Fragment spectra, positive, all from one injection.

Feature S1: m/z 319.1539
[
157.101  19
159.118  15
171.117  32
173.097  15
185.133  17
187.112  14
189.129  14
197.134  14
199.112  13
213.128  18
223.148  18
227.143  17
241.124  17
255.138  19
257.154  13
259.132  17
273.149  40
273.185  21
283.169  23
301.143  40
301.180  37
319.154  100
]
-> Low-mass fragments fit 171.117 C13H15+, 159.118 C12H15+. No formula scored well. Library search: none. It comes off at 7.8 min.

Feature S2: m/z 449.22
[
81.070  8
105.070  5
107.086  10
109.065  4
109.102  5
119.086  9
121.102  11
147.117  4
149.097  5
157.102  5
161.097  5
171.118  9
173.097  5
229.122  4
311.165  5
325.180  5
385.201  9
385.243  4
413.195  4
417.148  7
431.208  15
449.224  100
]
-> Low-mass fragments fit 171.118 C13H15+, 149.097 C10H13O+, 147.117 C11H15+, 121.102 C9H13+, 119.086 C9H11+, 109.102 C8H13+, 109.065 C7H9O+, 107.086 C8H11+, 105.070 C8H9+, 81.070 C6H9+. No formula scored well. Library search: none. It comes off at 7.9 min.

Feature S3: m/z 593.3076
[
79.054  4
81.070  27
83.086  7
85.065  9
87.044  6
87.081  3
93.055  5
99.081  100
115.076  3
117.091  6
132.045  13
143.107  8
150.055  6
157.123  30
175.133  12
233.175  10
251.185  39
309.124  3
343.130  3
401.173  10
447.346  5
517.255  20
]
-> Low-mass fragments fit 157.123 C9H17O2+, 143.107 C8H15O2+, 117.091 C6H13O2+, 99.081 C6H11O+, 87.044 C4H7O2+, 85.065 C5H9O+, 83.086 C6H11+, 81.070 C6H9+. No formula scored well. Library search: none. It comes off at 7.9 min.

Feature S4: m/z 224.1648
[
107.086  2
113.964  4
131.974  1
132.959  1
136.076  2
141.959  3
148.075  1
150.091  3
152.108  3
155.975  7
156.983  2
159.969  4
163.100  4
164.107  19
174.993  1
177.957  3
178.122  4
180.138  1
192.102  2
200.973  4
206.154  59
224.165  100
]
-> Low-mass fragments fit 164.107 C10H14NO+. No formula scored well. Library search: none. It comes off at 8.0 min.

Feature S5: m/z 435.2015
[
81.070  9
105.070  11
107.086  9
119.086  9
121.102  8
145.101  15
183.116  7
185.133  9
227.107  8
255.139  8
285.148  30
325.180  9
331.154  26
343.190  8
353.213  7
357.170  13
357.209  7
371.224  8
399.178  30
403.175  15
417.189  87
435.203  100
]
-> Low-mass fragments fit 121.102 C9H13+, 119.086 C9H11+, 107.086 C8H11+, 105.070 C8H9+, 81.070 C6H9+. No formula scored well. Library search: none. It comes off at 8.0 min.

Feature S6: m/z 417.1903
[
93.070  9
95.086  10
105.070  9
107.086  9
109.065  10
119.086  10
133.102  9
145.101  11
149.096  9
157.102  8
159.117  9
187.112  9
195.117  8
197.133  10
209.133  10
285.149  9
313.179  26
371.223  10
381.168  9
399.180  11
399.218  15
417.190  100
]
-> Low-mass fragments fit 159.117 C12H15+, 149.096 C10H13O+, 133.102 C10H13+, 119.086 C9H11+, 109.065 C7H9O+, 107.086 C8H11+, 105.070 C8H9+, 95.086 C7H11+, 93.070 C7H9+. No formula scored well. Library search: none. It comes off at 8.0 min.

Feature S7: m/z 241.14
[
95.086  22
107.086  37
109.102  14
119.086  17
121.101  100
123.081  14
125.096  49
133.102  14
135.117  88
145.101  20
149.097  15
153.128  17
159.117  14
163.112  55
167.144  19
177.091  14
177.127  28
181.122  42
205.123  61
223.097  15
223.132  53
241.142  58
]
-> No formula scored well. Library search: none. It comes off at 8.0 min.

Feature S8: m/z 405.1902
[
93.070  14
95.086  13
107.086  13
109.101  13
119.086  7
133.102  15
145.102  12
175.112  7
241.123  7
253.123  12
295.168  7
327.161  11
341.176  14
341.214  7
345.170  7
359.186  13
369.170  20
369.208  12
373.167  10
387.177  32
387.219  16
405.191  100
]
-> Low-mass fragments fit 133.102 C10H13+, 119.086 C9H11+, 109.101 C8H13+, 107.086 C8H11+, 95.086 C7H11+, 93.070 C7H9+. No formula scored well. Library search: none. It comes off at 8.1 min.

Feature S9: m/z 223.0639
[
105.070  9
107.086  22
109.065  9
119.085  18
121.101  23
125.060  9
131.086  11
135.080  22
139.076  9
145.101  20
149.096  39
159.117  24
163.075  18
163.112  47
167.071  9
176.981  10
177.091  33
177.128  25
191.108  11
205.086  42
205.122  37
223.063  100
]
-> Low-mass fragments fit 135.080 C9H11O+, 131.086 C10H11+, 119.085 C9H11+, 109.065 C7H9O+, 107.086 C8H11+, 105.070 C8H9+. No formula scored well. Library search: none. It comes off at 8.1 min.

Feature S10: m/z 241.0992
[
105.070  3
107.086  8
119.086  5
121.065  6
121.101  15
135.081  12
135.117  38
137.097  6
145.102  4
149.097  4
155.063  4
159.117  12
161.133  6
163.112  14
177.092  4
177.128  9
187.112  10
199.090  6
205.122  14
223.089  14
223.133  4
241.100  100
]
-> Low-mass fragments fit 163.112 C11H15O+, 161.133 C12H17+, 159.117 C12H15+, 149.097 C10H13O+, 137.097 C9H13O+, 135.117 C10H15+, 135.081 C9H11O+, 121.101 C9H13+, 121.065 C8H9O+, 119.086 C9H11+, 107.086 C8H11+, 105.070 C8H9+. No formula scored well. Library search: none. It comes off at 8.1 min.

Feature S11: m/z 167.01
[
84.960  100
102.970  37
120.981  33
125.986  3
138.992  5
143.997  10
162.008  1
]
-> Probably not a sample metabolite as such: calcium adduct ion, CaC3H8N2O2Na+. (p = 0.86). It comes off at 8.2 min.

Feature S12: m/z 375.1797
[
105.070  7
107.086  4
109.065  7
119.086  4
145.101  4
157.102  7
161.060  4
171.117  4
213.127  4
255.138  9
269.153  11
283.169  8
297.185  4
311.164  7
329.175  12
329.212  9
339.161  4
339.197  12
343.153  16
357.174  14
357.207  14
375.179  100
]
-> Low-mass fragments fit 171.117 C13H15+, 119.086 C9H11+, 109.065 C7H9O+, 107.086 C8H11+, 105.070 C8H9+. No formula scored well. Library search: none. It comes off at 8.2 min.

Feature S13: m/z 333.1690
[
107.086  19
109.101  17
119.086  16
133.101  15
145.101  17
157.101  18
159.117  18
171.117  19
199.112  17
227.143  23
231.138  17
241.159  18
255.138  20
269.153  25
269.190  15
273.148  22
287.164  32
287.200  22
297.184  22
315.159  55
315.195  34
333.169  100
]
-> Low-mass fragments fit 171.117 C13H15+, 159.117 C12H15+, 133.101 C10H13+, 119.086 C9H11+, 109.101 C8H13+, 107.086 C8H11+. No formula scored well. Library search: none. It comes off at 8.2 min.

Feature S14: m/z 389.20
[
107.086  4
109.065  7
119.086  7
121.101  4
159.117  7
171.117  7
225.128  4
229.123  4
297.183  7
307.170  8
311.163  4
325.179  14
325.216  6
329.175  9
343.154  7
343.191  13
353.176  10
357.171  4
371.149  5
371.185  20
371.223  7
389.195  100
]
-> Low-mass fragments fit 171.117 C13H15+, 159.117 C12H15+, 121.101 C9H13+, 119.086 C9H11+, 109.065 C7H9O+, 107.086 C8H11+. No formula scored well. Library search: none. It comes off at 8.2 min.

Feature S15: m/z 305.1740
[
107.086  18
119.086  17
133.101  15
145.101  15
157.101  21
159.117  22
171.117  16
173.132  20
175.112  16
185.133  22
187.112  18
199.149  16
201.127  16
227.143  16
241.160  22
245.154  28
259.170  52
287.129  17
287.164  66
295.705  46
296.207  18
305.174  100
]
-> Low-mass fragments fit 173.132 C13H17+, 171.117 C13H15+, 159.117 C12H15+, 133.101 C10H13+, 119.086 C9H11+, 107.086 C8H11+. No formula scored well. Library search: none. It comes off at 8.4 min.

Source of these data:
Source given for the study: environmental samples
Instrument: Q Exactive
Study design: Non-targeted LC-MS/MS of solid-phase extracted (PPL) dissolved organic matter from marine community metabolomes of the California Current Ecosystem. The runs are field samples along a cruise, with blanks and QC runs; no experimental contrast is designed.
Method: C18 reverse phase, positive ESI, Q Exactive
Material: seawater dissolved organic matter
Extract: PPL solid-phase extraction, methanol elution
Latitude and longitude as deposited: 34.85 N, 121.45 W
Project: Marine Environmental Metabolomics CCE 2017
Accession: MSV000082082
